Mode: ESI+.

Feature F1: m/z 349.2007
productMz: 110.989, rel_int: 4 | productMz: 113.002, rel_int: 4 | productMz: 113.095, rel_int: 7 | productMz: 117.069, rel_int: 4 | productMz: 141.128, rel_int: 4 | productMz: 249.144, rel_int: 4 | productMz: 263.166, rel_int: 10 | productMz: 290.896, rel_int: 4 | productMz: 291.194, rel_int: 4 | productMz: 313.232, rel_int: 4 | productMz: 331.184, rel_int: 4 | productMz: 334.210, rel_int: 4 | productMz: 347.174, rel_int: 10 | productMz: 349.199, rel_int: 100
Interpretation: Ion formula probably C20H29O5+. RT 4.4 min.

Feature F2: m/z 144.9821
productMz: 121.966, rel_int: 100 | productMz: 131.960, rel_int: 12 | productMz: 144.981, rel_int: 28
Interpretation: Reads as inorganic or metal-containing ion. RT 4.2 min.

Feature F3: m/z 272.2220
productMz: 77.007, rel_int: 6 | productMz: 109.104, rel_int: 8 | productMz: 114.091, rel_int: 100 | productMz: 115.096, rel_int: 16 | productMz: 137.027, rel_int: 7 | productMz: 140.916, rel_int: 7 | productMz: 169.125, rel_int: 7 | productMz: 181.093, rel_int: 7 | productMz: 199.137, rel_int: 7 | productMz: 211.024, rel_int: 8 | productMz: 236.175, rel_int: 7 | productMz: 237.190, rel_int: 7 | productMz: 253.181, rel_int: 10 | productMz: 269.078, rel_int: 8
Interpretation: C15H30NO3+; most likely C15H29NO3 as [M+H]+. No structure assigned. RT 4.4 min.
Possible structures for C15H29NO3 [M+H]+ (probability): 6-(7-methyloctanoylamino)hexanoic acid, CC(C)CCCCCC(=O)NCCCCCC(=O)O (18%); 6-(nonanoylamino)hexanoic acid, CCCCCCCCC(=O)NCCCCCC(=O)O (6%); other (76%)
Peak assignments: m/z 114.091 C6H12NO+

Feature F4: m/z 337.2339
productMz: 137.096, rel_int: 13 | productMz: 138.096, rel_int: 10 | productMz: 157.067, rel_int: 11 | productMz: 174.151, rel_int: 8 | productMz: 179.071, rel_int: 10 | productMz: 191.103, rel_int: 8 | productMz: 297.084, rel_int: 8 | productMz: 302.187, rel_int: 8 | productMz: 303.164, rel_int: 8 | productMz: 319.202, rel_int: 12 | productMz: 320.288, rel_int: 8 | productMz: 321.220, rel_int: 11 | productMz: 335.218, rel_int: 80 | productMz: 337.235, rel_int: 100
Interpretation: By mass alone: 137.096 C9H13O+. RT 4.3 min.

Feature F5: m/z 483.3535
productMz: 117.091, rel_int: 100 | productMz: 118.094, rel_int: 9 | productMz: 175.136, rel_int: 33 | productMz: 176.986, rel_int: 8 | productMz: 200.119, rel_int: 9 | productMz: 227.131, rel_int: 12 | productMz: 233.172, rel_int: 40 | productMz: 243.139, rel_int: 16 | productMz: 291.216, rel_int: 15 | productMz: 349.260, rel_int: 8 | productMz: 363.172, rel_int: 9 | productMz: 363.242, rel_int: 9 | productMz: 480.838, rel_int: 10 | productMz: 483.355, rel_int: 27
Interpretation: Likely PPG (8), CC(O)COC(C)COC(C)COC(C)COC(C)COC(C)COC(C)COC(C)CO (C24H50O9, [M+H]+). Class: Organooxygen compounds. RT 4.4 min.
Possible structures for C24H50O9 [M+H]+ (probability): PPG (8), CC(O)COC(C)COC(C)COC(C)COC(C)COC(C)COC(C)COC(C)CO (83%); CC(O)COC(C)COC(C)COC(C)COCC(C)OCC(C)OCC(C)OCC(C)O (3%); other (14%)
Peak assignments: m/z 117.091 C6H13O2+; m/z 291.216 C15H31O5+; m/z 349.260 C18H37O6+; m/z 483.355 C24H51O9+ precursor

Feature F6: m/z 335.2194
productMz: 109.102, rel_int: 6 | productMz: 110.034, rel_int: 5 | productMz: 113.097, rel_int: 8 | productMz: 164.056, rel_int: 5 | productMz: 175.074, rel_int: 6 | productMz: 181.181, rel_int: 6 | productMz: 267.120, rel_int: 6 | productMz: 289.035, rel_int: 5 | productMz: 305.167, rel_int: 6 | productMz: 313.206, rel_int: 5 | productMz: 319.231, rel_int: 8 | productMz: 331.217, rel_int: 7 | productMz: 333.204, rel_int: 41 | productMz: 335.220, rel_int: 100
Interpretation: Ion formula probably C18H32NaO4+. RT 4.4 min.

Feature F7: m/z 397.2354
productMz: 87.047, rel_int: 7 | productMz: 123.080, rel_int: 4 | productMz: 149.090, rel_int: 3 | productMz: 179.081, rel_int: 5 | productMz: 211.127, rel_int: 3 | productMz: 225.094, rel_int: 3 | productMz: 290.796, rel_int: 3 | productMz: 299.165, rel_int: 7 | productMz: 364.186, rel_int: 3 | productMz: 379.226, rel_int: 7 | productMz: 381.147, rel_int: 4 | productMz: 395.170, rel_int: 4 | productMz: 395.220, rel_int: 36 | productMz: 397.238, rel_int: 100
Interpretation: Precursor loses H2O to 379.226. By mass alone: 123.080 C8H11O+. RT 4.3 min.

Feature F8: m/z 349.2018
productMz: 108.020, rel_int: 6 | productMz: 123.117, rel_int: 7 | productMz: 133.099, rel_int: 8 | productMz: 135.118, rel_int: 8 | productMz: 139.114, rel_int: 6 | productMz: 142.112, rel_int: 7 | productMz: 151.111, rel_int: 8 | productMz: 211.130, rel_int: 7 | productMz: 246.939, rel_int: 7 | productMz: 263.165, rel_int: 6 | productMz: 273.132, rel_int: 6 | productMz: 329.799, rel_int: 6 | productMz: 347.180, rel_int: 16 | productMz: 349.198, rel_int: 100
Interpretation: Ion formula probably C20H29O5+. RT 4.2 min.

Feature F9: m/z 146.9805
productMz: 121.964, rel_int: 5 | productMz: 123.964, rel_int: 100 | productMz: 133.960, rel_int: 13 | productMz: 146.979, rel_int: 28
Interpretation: Reads as inorganic or metal-containing ion. RT 4.3 min.

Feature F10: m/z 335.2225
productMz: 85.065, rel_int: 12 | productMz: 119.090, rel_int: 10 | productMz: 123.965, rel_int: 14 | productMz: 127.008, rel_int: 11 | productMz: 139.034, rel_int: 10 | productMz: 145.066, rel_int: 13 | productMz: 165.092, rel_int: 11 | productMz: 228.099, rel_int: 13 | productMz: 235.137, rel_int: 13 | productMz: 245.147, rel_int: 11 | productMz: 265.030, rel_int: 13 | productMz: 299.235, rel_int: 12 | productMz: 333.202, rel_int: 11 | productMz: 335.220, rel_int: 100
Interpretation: Ion formula probably C20H31O4+. RT 4.3 min.

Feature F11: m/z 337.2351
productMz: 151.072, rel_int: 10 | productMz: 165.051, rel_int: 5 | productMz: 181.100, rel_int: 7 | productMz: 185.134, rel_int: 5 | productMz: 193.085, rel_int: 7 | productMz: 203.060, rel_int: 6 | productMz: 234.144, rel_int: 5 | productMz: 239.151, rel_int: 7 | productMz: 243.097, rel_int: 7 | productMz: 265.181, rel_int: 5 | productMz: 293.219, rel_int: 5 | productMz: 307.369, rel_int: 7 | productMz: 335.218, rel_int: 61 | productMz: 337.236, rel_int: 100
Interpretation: Ion formula probably C20H33O4+. This scan alone may not settle the call. RT 4.2 min.

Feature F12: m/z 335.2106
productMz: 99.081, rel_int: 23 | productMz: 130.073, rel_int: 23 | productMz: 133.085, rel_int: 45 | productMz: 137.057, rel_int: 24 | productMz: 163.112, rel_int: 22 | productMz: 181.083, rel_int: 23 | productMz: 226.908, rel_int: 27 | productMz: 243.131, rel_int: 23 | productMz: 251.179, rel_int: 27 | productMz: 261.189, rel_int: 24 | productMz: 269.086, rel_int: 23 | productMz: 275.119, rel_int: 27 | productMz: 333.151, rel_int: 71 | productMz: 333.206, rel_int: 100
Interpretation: By mass alone: 163.112 C11H15O+, 99.081 C6H11O+. RT 4.4 min.

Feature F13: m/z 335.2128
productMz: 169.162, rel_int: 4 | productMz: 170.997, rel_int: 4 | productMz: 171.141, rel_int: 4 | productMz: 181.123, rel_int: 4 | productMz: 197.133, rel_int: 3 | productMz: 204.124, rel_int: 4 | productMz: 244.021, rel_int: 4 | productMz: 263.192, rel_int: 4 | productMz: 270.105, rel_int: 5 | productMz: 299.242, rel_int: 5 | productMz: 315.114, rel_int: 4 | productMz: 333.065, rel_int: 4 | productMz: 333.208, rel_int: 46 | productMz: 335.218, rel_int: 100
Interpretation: Unassigned. RT 4.6 min.

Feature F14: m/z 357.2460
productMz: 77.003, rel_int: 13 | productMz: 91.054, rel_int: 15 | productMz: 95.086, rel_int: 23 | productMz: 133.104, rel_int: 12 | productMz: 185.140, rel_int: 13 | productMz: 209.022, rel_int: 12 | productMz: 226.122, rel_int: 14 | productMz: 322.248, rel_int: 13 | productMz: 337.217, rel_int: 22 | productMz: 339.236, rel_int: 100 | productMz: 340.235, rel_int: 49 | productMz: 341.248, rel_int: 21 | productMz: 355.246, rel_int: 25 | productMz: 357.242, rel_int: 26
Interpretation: Ion formula probably C20H37O3S+. This scan alone may not settle the call. RT 4.5 min.

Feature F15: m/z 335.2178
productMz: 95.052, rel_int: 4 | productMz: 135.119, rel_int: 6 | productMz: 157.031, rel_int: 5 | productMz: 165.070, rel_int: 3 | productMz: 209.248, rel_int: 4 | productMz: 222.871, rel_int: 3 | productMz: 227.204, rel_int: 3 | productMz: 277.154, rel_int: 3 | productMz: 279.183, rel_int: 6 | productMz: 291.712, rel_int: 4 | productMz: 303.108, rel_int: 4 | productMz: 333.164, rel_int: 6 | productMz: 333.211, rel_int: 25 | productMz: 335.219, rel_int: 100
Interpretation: Ion formula probably C18H32NaO4+. This scan alone may not settle the call. RT 4.4 min.

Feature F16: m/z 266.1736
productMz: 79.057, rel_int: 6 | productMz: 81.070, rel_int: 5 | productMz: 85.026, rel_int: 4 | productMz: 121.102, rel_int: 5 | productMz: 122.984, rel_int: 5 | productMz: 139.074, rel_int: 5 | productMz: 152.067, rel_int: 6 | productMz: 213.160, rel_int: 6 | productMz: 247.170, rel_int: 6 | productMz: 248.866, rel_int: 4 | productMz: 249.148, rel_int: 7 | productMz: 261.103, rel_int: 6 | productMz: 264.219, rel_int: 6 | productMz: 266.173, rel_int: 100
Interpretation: Ion formula probably C13H25NNaO3+. Another ion of the same compound would help confirm this. RT 4.1 min.

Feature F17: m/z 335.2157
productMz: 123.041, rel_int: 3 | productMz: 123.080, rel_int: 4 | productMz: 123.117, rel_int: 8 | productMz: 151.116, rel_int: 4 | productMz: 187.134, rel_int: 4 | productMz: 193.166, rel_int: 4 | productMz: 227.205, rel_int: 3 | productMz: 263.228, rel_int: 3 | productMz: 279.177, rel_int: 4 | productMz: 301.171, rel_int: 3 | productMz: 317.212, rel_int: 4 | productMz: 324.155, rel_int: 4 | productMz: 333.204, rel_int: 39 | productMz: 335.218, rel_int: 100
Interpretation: By mass alone: 123.117 C9H15+. RT 4.7 min.

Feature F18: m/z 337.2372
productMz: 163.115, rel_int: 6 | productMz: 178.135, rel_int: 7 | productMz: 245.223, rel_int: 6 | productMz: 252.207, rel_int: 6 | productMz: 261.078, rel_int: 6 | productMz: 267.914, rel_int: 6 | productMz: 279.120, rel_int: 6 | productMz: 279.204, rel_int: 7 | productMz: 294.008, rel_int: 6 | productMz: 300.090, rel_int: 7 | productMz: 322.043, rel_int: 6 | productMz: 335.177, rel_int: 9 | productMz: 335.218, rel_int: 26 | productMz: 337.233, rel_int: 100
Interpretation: Not annotated. RT 4.2 min.

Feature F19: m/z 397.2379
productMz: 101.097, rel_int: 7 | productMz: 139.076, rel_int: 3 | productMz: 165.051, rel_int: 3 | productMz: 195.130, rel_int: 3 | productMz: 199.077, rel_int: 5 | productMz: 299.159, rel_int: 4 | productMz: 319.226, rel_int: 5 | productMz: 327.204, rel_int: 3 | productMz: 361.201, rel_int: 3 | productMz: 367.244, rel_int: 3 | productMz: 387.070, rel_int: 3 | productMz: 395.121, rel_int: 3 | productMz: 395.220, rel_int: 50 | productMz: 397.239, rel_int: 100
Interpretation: By mass alone: 139.076 C8H11O2+, 101.097 C6H13O+. RT 4.3 min.

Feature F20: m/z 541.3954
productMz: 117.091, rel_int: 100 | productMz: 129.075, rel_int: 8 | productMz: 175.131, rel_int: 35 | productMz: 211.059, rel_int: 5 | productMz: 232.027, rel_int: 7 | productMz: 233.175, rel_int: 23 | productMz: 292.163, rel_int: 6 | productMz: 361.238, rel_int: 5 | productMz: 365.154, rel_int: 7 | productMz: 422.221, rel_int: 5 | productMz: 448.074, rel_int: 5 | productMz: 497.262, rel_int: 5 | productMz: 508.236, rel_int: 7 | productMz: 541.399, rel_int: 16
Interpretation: Likely PPG (9), CC(O)COC(C)COC(C)COC(C)COC(C)COC(C)COC(C)COC(C)COC(C)CO (C27H56O10, [M+H]+). RT 4.7 min.
Possible structures for C27H56O10 [M+H]+ (probability): PPG (9), CC(O)COC(C)COC(C)COC(C)COC(C)COC(C)COC(C)COC(C)COC(C)CO (85%); other (15%)
Peak assignments: m/z 117.091 C6H13O2+; m/z 211.059 C10H11O5+; m/z 233.175 C12H25O4+; m/z 541.399 C27H57O10+ precursor

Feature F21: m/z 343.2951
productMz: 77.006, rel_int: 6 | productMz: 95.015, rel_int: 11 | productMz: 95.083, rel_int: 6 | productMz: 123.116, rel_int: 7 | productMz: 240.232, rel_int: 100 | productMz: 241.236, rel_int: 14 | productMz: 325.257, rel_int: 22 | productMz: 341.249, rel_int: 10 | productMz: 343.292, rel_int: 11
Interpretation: The ion is C19H39N2O3+. Class: Carboxylic acids and derivatives. This scan alone may not settle the call. RT 4.7 min.
Peak assignments: m/z 123.116 C9H15+; m/z 240.232 C15H30NO+; m/z 343.292 C19H39N2O3+ precursor

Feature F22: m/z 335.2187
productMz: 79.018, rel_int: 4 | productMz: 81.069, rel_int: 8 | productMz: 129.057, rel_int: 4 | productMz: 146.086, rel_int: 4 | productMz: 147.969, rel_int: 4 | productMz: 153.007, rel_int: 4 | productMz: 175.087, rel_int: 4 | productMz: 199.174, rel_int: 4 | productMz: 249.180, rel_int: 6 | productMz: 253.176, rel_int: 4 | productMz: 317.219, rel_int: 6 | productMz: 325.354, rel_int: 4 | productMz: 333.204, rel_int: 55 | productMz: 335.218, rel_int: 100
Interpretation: Ion formula probably C18H32NaO4+. RT 4.5 min.

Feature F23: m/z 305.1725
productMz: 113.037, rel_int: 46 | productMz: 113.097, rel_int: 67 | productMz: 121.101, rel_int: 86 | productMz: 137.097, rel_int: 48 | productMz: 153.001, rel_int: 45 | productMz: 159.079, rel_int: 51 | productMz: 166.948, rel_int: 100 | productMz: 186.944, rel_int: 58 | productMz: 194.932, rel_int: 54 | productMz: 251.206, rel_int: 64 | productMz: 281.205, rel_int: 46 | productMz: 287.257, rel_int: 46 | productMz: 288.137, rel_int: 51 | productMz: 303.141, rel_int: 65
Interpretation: By mass alone: 137.097 C9H13O+, 121.101 C9H13+, 113.097 C7H13O+. RT 4.2 min.

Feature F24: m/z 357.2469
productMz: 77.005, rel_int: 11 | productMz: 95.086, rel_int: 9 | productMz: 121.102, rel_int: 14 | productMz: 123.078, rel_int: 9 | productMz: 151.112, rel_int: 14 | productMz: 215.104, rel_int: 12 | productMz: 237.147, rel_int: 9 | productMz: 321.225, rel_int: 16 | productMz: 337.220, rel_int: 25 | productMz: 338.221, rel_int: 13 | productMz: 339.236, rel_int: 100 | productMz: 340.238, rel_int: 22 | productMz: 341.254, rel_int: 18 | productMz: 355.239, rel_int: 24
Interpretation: Ion formula probably C20H37O3S+. This scan alone may not settle the call. RT 4.5 min.
Peak assignments: m/z 77.005 C2H5OS+; m/z 95.086 C7H11+; m/z 121.102 C9H13+; m/z 151.112 C10H15O+; m/z 237.147 C14H21O3+; m/z 321.225 C20H33OS+ loss of 2 H2O; m/z 339.236 C20H35O2S+ loss of H2O

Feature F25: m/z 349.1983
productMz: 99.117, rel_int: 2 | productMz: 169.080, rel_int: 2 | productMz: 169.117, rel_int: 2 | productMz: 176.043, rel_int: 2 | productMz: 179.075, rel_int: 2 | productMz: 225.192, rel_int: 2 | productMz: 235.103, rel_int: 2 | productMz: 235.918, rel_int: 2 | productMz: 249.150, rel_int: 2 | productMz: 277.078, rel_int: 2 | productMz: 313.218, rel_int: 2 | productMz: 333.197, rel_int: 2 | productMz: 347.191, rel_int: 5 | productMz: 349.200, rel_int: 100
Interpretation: Ion formula probably C20H29O5+. This scan alone may not settle the call. RT 4.3 min.

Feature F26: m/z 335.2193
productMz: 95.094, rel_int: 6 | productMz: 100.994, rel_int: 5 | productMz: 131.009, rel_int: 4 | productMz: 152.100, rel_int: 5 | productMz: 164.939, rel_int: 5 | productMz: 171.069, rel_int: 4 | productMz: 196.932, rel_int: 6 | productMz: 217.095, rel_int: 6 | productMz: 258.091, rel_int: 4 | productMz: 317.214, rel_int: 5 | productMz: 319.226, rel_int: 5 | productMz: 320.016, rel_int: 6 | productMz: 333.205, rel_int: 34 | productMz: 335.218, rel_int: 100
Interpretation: Ion formula probably C18H32NaO4+. RT 4.3 min.

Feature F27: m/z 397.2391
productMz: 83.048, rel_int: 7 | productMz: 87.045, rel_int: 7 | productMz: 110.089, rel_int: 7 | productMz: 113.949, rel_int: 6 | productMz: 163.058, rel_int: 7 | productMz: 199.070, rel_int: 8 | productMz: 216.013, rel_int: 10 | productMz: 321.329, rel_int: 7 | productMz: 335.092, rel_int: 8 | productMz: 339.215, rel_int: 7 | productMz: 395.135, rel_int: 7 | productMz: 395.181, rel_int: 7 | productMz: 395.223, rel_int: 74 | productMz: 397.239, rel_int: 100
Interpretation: Not annotated. RT 4.2 min.

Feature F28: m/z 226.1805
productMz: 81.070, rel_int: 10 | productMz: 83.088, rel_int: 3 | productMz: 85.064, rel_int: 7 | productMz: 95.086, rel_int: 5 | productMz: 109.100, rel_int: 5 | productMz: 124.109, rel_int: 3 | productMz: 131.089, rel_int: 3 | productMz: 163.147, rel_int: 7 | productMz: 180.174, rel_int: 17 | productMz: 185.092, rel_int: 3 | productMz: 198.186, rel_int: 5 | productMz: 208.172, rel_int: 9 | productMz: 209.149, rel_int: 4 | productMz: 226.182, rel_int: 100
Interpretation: Precursor loses CO to 198.186, CH2O2 to 180.174. By mass alone: 163.147 C12H19+, 109.100 C8H13+, 95.086 C7H11+, 81.070 C6H9+. RT 4.1 min.

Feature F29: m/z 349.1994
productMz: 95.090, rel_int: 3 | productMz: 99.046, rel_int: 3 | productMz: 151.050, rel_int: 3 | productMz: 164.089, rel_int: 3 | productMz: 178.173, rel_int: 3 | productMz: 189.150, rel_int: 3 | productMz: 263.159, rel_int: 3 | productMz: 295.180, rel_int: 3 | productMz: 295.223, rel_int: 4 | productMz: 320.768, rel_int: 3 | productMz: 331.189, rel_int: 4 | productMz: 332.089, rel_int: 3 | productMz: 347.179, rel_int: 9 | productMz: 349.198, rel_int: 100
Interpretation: Ion formula probably C20H29O5+. This scan alone may not settle the call. RT 4.3 min.

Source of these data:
Instrument: maXis
Study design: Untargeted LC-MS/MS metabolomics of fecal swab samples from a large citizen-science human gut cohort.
Run details: run type: blank
Project: AmericanGut3K dataset
